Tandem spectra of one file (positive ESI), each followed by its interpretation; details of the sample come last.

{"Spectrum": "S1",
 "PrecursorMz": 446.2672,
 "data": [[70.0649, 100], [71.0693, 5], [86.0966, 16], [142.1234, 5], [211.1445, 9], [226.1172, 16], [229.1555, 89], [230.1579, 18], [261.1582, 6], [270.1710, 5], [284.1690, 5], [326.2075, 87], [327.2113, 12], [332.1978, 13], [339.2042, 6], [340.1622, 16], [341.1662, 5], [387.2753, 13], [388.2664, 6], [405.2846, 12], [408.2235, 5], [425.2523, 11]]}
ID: Fragments with one fitting formula: 86.0966 C5H12N+, 70.0649 C4H8N+. Commonly read as 86.0966 (leucine or isoleucine immonium), 70.0649 (proline immonium), though other structures fit. No confident formula. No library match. RT = 4.7 min

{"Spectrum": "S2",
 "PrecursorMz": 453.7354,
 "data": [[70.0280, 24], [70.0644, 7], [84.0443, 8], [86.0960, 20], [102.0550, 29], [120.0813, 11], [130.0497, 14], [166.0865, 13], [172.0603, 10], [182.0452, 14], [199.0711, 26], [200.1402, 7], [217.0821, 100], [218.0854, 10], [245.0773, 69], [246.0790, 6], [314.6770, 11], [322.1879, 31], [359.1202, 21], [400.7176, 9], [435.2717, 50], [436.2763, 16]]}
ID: Fragments with one fitting formula: 130.0497 C5H8NO3+, 120.0813 C8H10N+, 102.0550 C4H8NO2+, 86.0960 C5H12N+, 84.0443 C4H6NO+, 70.0644 C4H8N+, 70.0280 C3H4NO+. Commonly read as 86.0960 (leucine or isoleucine immonium), though other structures fit. No confident formula. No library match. RT = 4.7 min

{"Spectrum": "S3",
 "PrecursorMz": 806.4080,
 "data": [[70.0660, 12, "C4H8N+"], [72.0808, 6, "C4H10N+"], [86.0972, 11, "C5H12N+"], [135.0023, 15], [169.0984, 11], [199.1110, 8, "C14H15O+"], [217.1323, 14, "C13H17N2O+"], [245.1131, 100], [246.1105, 13, "C10H12N7O+"], [247.1140, 7], [247.1441, 20, "C14H19N2O2+"], [248.1479, 7], [316.1636, 18], [392.1832, 16], [415.2356, 7], [463.2315, 10], [464.9439, 7], [489.2333, 21], [490.2291, 7, "C23H32N5O7+"], [534.3105, 10], [560.2782, 7, "C32H38N3O6+"], [562.2985, 6]]}
ID: Tentative composition C41H56N7O10+. Estimated probability 0.57. RT = 4.7 min.
Candidates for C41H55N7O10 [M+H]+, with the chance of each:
CC(NC(=O)C(NC(=O)C(N)Cc1ccccc1)C(C)C)C(=O)N1CCCC1C(=O)NC(Cc1ccccc1)C(=O)N1CCCC1C(=O)NC(CCC(=O)O)C(=O)O, p=20%
CC(N)C(=O)N1CCCC1C(=O)NC(Cc1ccccc1)C(=O)N1CCCC1C(=O)NC(CCC(=O)O)C(=O)NC(C(=O)NC(Cc1ccccc1)C(=O)O)C(C)C, p=10%
not listed, p=70%

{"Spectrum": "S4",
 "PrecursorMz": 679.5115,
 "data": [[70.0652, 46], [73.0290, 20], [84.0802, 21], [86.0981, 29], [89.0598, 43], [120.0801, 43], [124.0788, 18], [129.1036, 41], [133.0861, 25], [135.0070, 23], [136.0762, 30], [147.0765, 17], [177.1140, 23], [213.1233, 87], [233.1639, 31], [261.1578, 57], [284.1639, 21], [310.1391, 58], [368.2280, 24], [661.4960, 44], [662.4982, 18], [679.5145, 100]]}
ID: Fragments with one fitting formula: 136.0762 C8H10NO+, 120.0801 C8H10N+, 89.0598 C4H9O2+, 84.0802 C5H10N+, 73.0290 C3H5O2+, 70.0652 C4H8N+. Commonly read as 136.0762 (tyrosine immonium), 120.0801 (phenylalanine immonium), 89.0598 (polyethylene glycol unit), though other structures fit. Tentative formulas, best first: C35H71N2O10+ 0.08. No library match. RT = 4.7 min

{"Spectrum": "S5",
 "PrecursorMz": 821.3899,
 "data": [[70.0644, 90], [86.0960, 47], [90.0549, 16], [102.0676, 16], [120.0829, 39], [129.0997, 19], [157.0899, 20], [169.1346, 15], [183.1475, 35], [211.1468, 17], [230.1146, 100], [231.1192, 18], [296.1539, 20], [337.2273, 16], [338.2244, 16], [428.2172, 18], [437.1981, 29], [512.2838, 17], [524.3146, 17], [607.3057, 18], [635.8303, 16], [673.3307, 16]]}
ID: Fragments with one fitting formula: 169.1346 C9H17N2O+, 90.0549 C3H8NO2+, 86.0960 C5H12N+, 70.0644 C4H8N+. Commonly read as 86.0960 (leucine or isoleucine immonium), 70.0644 (proline immonium), though other structures fit. No confident formula. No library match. RT = 4.8 min

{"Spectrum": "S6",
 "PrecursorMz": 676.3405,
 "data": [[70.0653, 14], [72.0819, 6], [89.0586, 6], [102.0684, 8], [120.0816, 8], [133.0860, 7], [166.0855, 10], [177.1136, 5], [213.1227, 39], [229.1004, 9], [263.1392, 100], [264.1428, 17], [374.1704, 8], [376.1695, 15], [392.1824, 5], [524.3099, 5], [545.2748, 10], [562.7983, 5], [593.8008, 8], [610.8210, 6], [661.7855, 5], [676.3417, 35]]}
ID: Fragments with one fitting formula: 120.0816 C8H10N+, 89.0586 C4H9O2+, 70.0653 C4H8N+. No confident formula. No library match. RT = 4.8 min

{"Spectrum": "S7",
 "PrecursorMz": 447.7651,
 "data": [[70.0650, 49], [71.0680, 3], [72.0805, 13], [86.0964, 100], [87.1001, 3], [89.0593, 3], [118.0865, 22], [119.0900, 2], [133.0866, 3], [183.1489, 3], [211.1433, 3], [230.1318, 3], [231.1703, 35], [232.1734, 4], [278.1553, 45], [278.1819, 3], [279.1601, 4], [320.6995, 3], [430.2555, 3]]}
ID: Fragments with one fitting formula: 118.0865 C5H12NO2+, 86.0964 C5H12N+, 72.0805 C4H10N+, 70.0650 C4H8N+. Commonly read as 86.0964 (leucine or isoleucine immonium), 70.0650 (proline immonium), though other structures fit. No confident formula. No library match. RT = 4.8 min

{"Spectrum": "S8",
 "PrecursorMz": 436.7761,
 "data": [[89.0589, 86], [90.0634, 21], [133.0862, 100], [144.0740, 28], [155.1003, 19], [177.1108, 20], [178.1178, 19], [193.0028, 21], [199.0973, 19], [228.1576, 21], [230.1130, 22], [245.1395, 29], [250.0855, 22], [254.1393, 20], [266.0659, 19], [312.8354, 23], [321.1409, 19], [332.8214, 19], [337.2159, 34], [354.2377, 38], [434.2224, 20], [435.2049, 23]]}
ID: Fragments with one fitting formula: 133.0862 C6H13O3+, 89.0589 C4H9O2+. Commonly read as 133.0862 (polyethylene glycol unit), 89.0589 (polyethylene glycol unit), though other structures fit. No confident formula. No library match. RT = 4.8 min

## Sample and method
Organism or sample type: Pseudomonas psychrophila
Study design: Pseudomonas psychrophila JB418 was grown on 10% cheese curd agar and extracted with acetonitrile for LC-MS/MS. Individual biological replicates, a pooled replicate, medium controls and solvent blanks were analysed.
Method: Bruker Impact II qTOF, 100% methanol
Extract: acetonitrile
Medium: 10% cheese curd agar
Strain: JB418
Study: 20200311 Pseudomonas psychrophila sp JB418 MS2
Keywords: Pseudomonas psychrophila
